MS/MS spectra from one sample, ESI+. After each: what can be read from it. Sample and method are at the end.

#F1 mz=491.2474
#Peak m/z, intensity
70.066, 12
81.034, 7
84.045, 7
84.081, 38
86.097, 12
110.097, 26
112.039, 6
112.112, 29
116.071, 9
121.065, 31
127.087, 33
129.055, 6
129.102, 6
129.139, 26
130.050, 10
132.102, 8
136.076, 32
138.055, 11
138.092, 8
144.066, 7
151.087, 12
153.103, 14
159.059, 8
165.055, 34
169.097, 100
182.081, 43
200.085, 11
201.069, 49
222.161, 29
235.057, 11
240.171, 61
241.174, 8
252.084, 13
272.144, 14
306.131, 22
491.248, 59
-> Low-mass fragments fit 169.097 C8H13N2O2+, 153.103 C8H13N2O+, 151.087 C8H11N2O+, 144.066 C6H10NO3+, 138.092 C8H12NO+, 138.055 C7H8NO2+, 136.076 C8H10NO+, 132.102 C6H14NO2+, 130.050 C5H8NO3+, 129.139 C7H17N2+, 129.102 C6H13N2O+, 129.055 C6H9O3+, 127.087 C6H11N2O+, 121.065 C8H9O+, 116.071 C5H10NO2+, 112.112 C7H14N+, 112.039 C5H6NO2+, 110.097 C7H12N+, 86.097 C5H12N+, 84.081 C5H10N+, 84.045 C4H6NO+, 81.034 C5H5O+, 70.066 C4H8N+. No confident formula. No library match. Retention 20 s.

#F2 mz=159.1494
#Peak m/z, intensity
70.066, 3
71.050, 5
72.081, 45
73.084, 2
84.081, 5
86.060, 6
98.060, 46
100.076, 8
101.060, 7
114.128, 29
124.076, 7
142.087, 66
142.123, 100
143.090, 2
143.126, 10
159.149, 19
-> C8H19N2O+; most likely C8H18N2O as [M+H]+. No structure assigned. (p = 0.79). Retention 21 s.
Ranked candidates for C8H18N2O [M+H]+: C3:0 Cadaverine, CCC(=O)NCCCCCN, p=21%; other, p=79%
Fragment ions: 71.050 = C4H7O+; 72.081 = C4H10N+; 84.081 = C5H10N+; 86.060 = C4H8NO+; 100.076 = C5H10NO+; 114.128 = C7H16N+; 142.123 = C8H16NO+; 159.149 = precursor

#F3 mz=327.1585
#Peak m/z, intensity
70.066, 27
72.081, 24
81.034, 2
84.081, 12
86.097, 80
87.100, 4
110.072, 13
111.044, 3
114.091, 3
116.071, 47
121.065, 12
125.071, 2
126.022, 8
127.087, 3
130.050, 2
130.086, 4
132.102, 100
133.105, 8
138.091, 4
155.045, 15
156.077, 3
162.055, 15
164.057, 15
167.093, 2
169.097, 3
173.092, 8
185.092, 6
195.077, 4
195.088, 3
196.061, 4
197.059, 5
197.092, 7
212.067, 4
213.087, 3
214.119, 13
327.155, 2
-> Low-mass fragments fit 164.057 C6H6N5O+, 132.102 C6H14NO2+, 121.065 C8H9O+, 116.071 C5H10NO2+, 110.072 C5H8N3+, 86.097 C5H12N+, 84.081 C5H10N+, 72.081 C4H10N+, 70.066 C4H8N+. Candidate ion formulas, none certain: C15H24ClN4O2+, score 0.10. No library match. Retention 24 s.

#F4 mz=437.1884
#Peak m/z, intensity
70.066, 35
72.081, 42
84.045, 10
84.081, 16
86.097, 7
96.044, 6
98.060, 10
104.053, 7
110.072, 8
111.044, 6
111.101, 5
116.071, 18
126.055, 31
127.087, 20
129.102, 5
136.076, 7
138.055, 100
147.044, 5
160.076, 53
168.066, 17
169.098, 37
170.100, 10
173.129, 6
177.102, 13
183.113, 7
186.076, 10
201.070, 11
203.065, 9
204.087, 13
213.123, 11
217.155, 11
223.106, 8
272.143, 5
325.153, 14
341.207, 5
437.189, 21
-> Low-mass fragments fit 173.129 C8H17N2O2+, 169.098 C8H13N2O2+, 168.066 C8H10NO3+, 138.055 C7H8NO2+, 136.076 C8H10NO+, 129.102 C6H13N2O+, 127.087 C6H11N2O+, 126.055 C6H8NO2+, 116.071 C5H10NO2+, 111.044 C6H7O2+, 110.072 C5H8N3+, 98.060 C5H8NO+, 96.044 C5H6NO+, 86.097 C5H12N+, 84.081 C5H10N+, 84.045 C4H6NO+, 72.081 C4H10N+, 70.066 C4H8N+. No confident formula. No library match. Retention 26 s.

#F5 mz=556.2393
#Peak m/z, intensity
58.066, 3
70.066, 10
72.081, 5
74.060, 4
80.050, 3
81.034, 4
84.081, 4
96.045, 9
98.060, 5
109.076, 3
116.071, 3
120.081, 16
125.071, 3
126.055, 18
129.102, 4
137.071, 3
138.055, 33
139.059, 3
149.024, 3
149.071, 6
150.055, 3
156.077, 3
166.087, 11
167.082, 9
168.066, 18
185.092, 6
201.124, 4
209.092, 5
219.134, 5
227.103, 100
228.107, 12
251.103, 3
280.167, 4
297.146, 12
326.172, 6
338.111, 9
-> Low-mass fragments fit 168.066 C8H10NO3+, 167.082 C8H11N2O2+, 166.087 C9H12NO2+, 138.055 C7H8NO2+, 126.055 C6H8NO2+, 120.081 C8H10N+, 98.060 C5H8NO+, 96.045 C5H6NO+, 70.066 C4H8N+. No confident formula. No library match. Retention 30 s.

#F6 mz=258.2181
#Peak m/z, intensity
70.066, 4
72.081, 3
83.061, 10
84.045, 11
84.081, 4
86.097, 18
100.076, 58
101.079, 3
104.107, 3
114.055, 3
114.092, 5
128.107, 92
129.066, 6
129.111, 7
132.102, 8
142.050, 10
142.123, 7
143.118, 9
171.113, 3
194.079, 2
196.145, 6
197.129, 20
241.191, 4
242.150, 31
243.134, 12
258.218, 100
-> C13H28N3O2+; most likely C13H27N3O2 as [M+H]+. No structure assigned. (p = 0.89). Retention 32 s.
Ranked candidates for C13H27N3O2 [M+H]+: CCCC(=O)NCCCCNCCCNC(C)=O (in silico), p=12%; CCCC(=O)NCCCNCCCCNC(C)=O (in silico), p=5%; other, p=83%
Fragment ions: 70.066 = C4H8N+; 83.061 = C4H7N2+; 84.045 = C4H6NO+; 84.081 = C5H10N+; 86.097 = C5H12N+; 100.076 = C5H10NO+; 114.092 = C6H12NO+; 128.107 = C7H14NO+; 129.066 = C5H9N2O2+; 132.102 = C6H14NO2+; 142.123 = C8H16NO+; 143.118 = C7H15N2O+; 196.145 = C10H18N3O+; 241.191 = C13H25N2O2+; 258.218 = precursor

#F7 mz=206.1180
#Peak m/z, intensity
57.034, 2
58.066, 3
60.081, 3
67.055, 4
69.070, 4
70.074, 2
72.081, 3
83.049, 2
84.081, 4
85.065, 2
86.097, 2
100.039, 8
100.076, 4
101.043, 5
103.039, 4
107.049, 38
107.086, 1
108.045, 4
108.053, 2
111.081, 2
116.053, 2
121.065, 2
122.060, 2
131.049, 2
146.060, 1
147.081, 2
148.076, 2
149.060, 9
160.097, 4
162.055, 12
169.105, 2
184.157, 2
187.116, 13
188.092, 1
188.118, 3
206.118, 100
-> Tentative composition C12H16NO2+. (p = 0.85). Retention 40 s.
Fragment ions: 57.034 = C3H5O+; 58.066 = C3H8N+; 60.081 = C3H10N+; 67.055 = C5H7+; 69.070 = C5H9+; 72.081 = C4H10N+; 84.081 = C5H10N+; 85.065 = C5H9O+; 86.097 = C5H12N+; 100.039 = C4H6NO2+; 100.076 = C5H10NO+; 107.049 = C7H7O+; 108.045 = C6H6NO+; 111.081 = C7H11O+; 121.065 = C8H9O+; 122.060 = C7H8NO+; 131.049 = C9H7O+; 147.081 = C10H11O+; 148.076 = C9H10NO+; 149.060 = C9H9O2+; 162.055 = C9H8NO2+; 206.118 = precursor

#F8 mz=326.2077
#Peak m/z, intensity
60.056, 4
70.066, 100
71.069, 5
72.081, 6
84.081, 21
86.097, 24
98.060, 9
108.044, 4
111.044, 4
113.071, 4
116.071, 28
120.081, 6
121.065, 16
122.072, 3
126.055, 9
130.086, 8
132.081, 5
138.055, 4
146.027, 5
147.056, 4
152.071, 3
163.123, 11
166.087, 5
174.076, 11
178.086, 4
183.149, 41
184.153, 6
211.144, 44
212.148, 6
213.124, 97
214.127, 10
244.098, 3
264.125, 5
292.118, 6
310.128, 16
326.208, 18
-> Tentatively Ile-Pro-Pro, CCC(C)C(N)C(=O)N1CCCC1C(=O)N1CCCC1C(=O)O or a related isomer (C16H27N3O4, [M+H]+). Class: Polypeptides. (p = 0.53). Retention 43 s.
Ranked candidates for C16H27N3O4 [M+H]+: Ile-Pro-Pro, CCC(C)C(N)C(=O)N1CCCC1C(=O)N1CCCC1C(=O)O, p=53%; Leu-Pro-Pro, CC(C)CC(N)C(=O)N1CCCC1C(=O)N1CCCC1C(=O)O, p=13%; other, p=34%
Fragment ions: 70.066 = C4H8N+; 72.081 = C4H10N+; 84.081 = C5H10N+; 86.097 = C5H12N+; 98.060 = C5H8NO+; 111.044 = C6H7O2+; 116.071 = C5H10NO2+; 120.081 = C8H10N+; 121.065 = C8H9O+; 126.055 = C6H8NO2+; 130.086 = C6H12NO2+; 132.081 = C9H10N+; 147.056 = C8H7N2O+; 163.123 = C10H15N2+; 166.087 = C9H12NO2+; 174.076 = C7H12NO4+; 183.149 = C10H19N2O+; 211.144 = C11H19N2O2+; 213.124 = C10H17N2O3+; 326.208 = precursor

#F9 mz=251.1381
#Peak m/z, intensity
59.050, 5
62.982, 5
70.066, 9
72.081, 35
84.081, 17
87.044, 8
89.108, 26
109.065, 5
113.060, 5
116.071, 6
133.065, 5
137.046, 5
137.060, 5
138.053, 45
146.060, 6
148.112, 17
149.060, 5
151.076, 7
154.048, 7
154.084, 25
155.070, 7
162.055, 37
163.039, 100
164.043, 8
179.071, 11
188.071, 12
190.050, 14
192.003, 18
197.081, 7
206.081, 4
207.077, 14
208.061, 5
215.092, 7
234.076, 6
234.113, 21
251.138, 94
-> Low-mass fragments fit 155.070 C8H11O3+, 151.076 C9H11O2+, 148.112 C10H14N+, 116.071 C5H10NO2+, 113.060 C6H9O2+, 89.108 C4H13N2+, 87.044 C4H7O2+, 84.081 C5H10N+, 72.081 C4H10N+, 70.066 C4H8N+. No confident formula. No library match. Retention 45 s.

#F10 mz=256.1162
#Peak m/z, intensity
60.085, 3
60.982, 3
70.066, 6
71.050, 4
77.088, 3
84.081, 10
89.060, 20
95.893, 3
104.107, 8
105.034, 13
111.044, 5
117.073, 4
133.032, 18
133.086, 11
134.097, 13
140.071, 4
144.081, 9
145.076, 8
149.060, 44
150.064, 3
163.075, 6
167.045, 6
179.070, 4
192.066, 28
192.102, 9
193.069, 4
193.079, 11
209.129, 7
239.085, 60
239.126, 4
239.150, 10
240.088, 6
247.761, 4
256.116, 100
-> Composition C10H19NNaO5+; not identified further. Another ion of the same compound would help confirm this. Retention 59 s.

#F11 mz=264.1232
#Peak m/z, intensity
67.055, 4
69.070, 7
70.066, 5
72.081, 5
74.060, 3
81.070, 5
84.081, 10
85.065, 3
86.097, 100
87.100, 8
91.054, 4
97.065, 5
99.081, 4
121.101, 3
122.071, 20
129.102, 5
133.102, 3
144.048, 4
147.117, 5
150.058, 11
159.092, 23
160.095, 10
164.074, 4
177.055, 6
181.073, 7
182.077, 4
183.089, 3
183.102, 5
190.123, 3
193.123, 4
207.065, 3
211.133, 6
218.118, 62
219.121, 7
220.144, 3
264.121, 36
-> Tentative composition C14H18NO4+. (p = 0.69). Retention 61 s.
Fragment ions: 69.070 = C5H9+; 70.066 = C4H8N+; 72.081 = C4H10N+; 81.070 = C6H9+; 84.081 = C5H10N+; 86.097 = C5H12N+; 97.065 = C6H9O+; 147.117 = C11H15+; 177.055 = C10H9O3+; 183.102 = C10H15O3+; 193.123 = C12H17O2+; 218.118 = C13H16NO2+; 264.121 = precursor

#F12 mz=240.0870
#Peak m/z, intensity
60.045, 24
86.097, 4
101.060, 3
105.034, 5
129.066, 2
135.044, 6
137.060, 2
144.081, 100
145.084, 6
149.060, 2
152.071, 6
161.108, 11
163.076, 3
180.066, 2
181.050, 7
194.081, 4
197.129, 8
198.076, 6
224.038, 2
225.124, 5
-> Tentatively CC(=O)NC(Cc1ccc(O)c(O)c1)C(=O)O or a related isomer (C11H13NO5, [M+H]+). Class: Carboxylic acids and derivatives. (p = 0.50). Retention 63 s.
Fragment ions: 60.045 = C2H6NO+; 105.034 = C7H5O+; 135.044 = C8H7O2+; 144.081 = C10H10N+; 152.071 = C8H10NO2+; 181.050 = C9H9O4+; 198.076 = C9H12NO4+

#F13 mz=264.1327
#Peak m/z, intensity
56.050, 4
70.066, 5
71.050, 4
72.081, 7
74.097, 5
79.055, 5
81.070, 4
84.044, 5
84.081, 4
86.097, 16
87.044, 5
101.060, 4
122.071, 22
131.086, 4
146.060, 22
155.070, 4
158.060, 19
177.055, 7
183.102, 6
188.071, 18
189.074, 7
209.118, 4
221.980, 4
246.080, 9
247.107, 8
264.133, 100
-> C11H19N3NaO3+; most likely C11H19N3O3 as [M+Na]+. No structure assigned. Another ion of the same compound would help confirm this. (p = 0.76). Retention 67 s.
Fragment ions: 56.050 = C3H6N+; 70.066 = C4H8N+; 71.050 = C4H7O+; 72.081 = C4H10N+; 74.097 = C4H12N+; 79.055 = C6H7+; 81.070 = C6H9+; 84.044 = C4H6NO+; 84.081 = C5H10N+; 86.097 = C5H12N+; 87.044 = C4H7O2+; 101.060 = C5H9O2+; 122.071 = C6H8N3+; 131.086 = C10H11+; 146.060 = C9H8NO+; 155.070 = C8H11O3+; 158.060 = C10H8NO+; 183.102 = C10H15O3+; 264.133 = precursor

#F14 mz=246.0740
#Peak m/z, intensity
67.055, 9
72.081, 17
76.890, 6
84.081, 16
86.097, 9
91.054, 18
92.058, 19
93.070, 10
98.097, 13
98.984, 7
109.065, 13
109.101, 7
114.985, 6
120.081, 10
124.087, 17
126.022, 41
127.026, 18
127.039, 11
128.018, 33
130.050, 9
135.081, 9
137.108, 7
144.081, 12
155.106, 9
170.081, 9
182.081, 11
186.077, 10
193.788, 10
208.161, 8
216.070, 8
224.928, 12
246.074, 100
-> Composition C11H13NNaO4+; not identified further. Another ion of the same compound would help confirm this. Retention 74 s.

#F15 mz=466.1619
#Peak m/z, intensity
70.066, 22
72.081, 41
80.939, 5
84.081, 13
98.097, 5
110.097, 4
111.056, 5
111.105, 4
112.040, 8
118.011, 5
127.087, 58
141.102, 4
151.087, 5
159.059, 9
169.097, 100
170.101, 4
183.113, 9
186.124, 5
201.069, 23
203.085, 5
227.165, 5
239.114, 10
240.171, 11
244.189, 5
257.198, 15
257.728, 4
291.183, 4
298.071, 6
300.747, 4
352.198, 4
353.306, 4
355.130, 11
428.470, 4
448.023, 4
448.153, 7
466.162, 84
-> Low-mass fragments fit 169.097 C8H13N2O2+, 151.087 C8H11N2O+, 127.087 C6H11N2O+, 112.040 C5H6NO2+, 98.097 C6H12N+, 84.081 C5H10N+, 72.081 C4H10N+, 70.066 C4H8N+. No confident formula. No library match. Retention 85 s.

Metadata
Organism: Mus musculus
Acquired on: Q Exactive
Method: C18 positive mode DDA Q Exactive
Material: feces
Data set: Maternal Infant Mouse Antibiotics
Tags: antibiotics, milk
